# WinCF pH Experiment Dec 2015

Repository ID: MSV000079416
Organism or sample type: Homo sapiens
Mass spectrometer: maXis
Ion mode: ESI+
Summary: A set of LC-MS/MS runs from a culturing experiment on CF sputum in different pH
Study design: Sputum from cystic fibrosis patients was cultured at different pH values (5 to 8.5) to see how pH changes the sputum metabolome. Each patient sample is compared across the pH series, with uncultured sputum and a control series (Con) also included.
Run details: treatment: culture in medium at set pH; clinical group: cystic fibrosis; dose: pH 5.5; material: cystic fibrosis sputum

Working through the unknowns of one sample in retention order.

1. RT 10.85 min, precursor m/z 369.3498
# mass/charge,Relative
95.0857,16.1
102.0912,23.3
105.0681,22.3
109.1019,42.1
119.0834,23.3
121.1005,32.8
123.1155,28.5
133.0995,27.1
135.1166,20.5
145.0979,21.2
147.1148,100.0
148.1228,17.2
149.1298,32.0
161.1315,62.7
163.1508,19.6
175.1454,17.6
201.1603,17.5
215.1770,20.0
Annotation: Ion formula C27H45+; adduct and structure open. This scan alone may not settle the call. Some main peaks are unassigned, so the spectrum may be mixed.

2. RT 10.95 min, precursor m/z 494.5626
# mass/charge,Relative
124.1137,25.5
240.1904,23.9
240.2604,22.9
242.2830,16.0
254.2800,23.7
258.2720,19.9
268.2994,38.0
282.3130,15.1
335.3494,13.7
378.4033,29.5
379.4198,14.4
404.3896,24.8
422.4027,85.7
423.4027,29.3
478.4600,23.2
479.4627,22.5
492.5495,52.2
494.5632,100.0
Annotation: Ion formula probably C34H72N+. Some main peaks are unassigned, so the spectrum may be mixed.

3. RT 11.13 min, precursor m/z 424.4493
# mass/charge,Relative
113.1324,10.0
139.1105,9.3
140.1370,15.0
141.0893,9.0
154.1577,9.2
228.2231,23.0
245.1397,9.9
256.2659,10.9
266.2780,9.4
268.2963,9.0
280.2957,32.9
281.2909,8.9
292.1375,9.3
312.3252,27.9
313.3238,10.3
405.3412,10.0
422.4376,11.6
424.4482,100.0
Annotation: Ion formula probably C28H58NO+. This scan alone may not settle the call.

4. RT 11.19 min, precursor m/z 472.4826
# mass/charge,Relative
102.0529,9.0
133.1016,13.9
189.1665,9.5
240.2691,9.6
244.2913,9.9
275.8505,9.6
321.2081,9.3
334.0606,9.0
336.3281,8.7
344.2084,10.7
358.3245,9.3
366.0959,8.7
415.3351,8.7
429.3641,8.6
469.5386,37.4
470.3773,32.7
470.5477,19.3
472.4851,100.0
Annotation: Fragments with one fitting formula: 133.1016 C10H13+.

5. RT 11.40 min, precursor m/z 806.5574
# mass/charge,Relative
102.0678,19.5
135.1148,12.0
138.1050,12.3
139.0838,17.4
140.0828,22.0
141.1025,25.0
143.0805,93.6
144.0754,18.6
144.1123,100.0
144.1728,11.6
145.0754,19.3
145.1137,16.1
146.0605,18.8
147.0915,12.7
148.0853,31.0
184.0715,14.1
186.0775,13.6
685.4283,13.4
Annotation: Fragments with one fitting formula: 145.0754 C9H9N2+, 143.0805 C6H11N2O2+, 141.1025 C7H13N2O+.

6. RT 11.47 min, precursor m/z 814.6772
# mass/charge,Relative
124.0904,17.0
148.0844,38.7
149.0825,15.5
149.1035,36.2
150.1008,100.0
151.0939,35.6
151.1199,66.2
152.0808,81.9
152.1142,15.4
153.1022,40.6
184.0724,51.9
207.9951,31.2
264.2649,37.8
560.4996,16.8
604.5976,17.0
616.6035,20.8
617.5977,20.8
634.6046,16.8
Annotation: Fragments with one fitting formula: 153.1022 C8H13N2O+, 152.0808 C7H10N3O+.

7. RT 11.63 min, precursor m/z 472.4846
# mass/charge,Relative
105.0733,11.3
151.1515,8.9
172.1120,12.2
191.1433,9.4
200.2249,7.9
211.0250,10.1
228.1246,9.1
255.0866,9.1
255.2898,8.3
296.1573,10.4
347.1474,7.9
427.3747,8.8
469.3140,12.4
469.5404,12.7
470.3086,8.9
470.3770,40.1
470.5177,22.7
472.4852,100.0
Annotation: Fragments with one fitting formula: 172.1120 C12H14N+.

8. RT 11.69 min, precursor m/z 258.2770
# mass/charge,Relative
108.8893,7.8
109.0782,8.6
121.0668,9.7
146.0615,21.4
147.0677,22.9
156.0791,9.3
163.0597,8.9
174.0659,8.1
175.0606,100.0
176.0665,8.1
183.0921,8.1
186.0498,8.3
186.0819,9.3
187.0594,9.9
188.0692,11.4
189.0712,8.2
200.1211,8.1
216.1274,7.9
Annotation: Ion formula probably C16H36NO+. This scan alone may not settle the call. Some main peaks are unassigned, so the spectrum may be mixed.

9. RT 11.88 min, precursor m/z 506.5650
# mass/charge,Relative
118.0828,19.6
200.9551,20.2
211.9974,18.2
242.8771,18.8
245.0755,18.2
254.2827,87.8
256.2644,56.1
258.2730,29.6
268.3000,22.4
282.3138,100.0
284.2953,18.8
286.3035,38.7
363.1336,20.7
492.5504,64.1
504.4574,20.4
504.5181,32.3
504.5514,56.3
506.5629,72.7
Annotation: Ion formula probably C35H72N+. This scan alone may not settle the call. Some main peaks are unassigned, so the spectrum may be mixed.

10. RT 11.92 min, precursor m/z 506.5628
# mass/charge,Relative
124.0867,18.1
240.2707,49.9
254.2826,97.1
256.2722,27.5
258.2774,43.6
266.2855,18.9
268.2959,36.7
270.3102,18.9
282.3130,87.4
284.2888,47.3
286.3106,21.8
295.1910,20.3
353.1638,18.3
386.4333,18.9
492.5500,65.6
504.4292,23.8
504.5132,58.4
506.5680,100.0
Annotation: Assigned ions: 492.5500 C34H70N+, 282.3130 C19H40N+, 254.2826 C17H36N+. Ion formula probably C35H72N+. Some main peaks are unassigned, so the spectrum may be mixed.

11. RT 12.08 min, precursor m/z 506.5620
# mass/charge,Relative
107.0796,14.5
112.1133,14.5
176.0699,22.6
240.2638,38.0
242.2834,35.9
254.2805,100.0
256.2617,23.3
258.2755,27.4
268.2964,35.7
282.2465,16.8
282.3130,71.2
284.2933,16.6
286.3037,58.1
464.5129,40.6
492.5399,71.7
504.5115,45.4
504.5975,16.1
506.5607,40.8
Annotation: Ion formula probably C35H72N+. Some main peaks are unassigned, so the spectrum may be mixed.

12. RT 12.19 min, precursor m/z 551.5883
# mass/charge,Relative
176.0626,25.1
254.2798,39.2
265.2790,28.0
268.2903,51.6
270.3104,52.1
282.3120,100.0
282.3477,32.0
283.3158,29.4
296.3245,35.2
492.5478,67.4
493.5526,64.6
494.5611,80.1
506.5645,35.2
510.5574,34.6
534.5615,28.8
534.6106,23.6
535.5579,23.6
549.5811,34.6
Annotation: Precursor loses NH3 to 534.5615.

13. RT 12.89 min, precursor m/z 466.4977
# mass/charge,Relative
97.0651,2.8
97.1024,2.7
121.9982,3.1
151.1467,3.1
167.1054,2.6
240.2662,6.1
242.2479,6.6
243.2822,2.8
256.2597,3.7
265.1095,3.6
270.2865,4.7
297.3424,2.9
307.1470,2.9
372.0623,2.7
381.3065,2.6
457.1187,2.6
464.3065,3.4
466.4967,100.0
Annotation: Ion formula probably C31H64NO+. This scan alone may not settle the call.

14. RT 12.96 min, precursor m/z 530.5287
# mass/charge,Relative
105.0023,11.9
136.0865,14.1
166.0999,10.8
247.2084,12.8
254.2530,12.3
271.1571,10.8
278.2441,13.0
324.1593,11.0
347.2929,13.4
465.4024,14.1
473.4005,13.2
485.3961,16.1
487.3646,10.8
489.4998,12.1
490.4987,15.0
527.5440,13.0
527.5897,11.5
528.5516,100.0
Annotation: Ion formula probably C36H68NO+. This scan alone may not settle the call. Some main peaks are unassigned, so the spectrum may be mixed.

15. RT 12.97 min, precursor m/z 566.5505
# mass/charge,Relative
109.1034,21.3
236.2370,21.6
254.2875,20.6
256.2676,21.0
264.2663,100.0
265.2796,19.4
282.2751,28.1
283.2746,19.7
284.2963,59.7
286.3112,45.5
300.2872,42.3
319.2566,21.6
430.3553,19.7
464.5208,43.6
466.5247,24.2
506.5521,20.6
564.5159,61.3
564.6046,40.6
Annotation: Ion formula probably C36H72NO3+. This scan alone may not settle the call. Some main peaks are unassigned, so the spectrum may be mixed.

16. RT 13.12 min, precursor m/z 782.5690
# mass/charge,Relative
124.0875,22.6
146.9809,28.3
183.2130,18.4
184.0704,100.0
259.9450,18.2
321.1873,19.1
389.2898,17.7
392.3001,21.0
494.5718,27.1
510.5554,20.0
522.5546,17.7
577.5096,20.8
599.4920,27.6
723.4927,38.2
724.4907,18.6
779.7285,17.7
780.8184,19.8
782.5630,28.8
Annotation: Ion formula probably C44H81NO8P+. This scan alone may not settle the call.
